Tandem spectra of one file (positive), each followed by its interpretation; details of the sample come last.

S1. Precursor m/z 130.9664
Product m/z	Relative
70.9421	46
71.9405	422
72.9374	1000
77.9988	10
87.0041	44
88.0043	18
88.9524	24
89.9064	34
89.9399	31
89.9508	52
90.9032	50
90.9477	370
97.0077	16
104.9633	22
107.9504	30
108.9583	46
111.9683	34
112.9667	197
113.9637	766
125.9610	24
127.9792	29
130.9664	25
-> Reads as inorganic or metal-containing ion. tR 0.2 min.

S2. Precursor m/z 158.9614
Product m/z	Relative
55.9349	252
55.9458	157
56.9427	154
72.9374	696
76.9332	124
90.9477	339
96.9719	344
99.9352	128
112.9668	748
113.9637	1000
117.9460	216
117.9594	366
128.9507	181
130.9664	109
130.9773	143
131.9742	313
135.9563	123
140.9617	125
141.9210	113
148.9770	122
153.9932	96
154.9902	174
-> Reads as inorganic or metal-containing ion. tR 0.2 min.

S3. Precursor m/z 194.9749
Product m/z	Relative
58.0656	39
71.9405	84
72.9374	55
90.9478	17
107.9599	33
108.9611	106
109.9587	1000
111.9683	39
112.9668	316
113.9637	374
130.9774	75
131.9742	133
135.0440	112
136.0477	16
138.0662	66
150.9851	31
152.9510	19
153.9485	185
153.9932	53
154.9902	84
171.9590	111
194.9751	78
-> Reads as inorganic or metal-containing ion. tR 0.2 min.

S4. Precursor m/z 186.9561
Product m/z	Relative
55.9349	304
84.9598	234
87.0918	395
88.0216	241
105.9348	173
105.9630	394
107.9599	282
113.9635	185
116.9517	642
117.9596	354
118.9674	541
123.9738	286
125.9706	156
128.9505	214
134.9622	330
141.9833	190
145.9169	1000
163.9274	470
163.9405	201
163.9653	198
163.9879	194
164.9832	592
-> Reads as inorganic or metal-containing ion. tR 0.2 min.

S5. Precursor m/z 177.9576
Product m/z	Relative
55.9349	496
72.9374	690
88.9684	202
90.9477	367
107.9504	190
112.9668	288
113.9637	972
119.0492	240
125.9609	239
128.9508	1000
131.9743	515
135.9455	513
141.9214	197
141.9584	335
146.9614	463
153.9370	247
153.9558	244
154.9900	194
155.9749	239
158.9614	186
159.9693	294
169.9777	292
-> Reads as inorganic or metal-containing ion. tR 0.2 min.

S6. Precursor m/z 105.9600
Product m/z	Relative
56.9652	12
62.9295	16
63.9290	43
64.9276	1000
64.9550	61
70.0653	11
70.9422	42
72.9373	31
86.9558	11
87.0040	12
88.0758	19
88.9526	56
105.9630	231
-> Reads as inorganic or metal-containing ion. tR 0.2 min.

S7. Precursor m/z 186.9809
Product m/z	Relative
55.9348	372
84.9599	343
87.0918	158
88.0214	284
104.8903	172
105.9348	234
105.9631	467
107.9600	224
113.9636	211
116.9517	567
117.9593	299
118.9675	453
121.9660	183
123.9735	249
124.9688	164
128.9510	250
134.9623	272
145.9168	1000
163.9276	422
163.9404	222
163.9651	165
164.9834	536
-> Reads as inorganic or metal-containing ion. tR 0.2 min.

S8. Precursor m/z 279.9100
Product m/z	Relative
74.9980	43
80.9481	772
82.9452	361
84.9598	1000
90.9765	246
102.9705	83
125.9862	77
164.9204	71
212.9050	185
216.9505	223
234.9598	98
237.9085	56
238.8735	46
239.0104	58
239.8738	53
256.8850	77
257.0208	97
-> Reads as inorganic or metal-containing ion. tR 0.2 min.

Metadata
Species: Mus musculus
MS platform: Q Exactive
Sample metadata: extract: methanol-water (4:1); strain: C57BL/6N; material: serum; method: C18 reverse phase, positive mode, Q Exactive; treatment: sleep deprivation
Study: ONR Primary - plasma
MassIVE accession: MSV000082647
